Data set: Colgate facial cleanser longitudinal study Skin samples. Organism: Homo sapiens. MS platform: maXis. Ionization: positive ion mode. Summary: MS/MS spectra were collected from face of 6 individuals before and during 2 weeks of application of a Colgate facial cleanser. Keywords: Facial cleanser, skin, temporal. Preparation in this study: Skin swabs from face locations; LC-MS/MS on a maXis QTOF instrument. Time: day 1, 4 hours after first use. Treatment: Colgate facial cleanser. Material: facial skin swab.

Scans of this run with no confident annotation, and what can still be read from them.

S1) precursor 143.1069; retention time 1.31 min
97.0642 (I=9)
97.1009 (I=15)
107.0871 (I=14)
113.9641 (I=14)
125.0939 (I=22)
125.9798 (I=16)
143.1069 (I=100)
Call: Ion C8H15O2+, likely [M+H]+ of C8H14O2; structure open.

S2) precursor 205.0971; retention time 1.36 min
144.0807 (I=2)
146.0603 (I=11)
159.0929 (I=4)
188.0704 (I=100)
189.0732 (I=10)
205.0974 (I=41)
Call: Likely Tryptophan, NC(Cc1c[nH]c2ccccc12)C(=O)O (C11H12N2O2, [M+H]+). Class: Indoles and derivatives. (p = 0.83).
Candidates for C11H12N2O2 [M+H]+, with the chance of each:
- Tryptophan, NC(Cc1c[nH]c2ccccc12)C(=O)O 83%
- not listed 17%

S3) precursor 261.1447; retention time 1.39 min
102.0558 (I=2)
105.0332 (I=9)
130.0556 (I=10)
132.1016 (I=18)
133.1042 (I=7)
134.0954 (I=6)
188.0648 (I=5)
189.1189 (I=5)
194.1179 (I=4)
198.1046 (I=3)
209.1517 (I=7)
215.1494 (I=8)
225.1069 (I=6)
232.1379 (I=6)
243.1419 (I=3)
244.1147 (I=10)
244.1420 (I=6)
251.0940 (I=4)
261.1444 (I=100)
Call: Composition C11H21N2O5+; not identified further. A better scan would help confirm this.
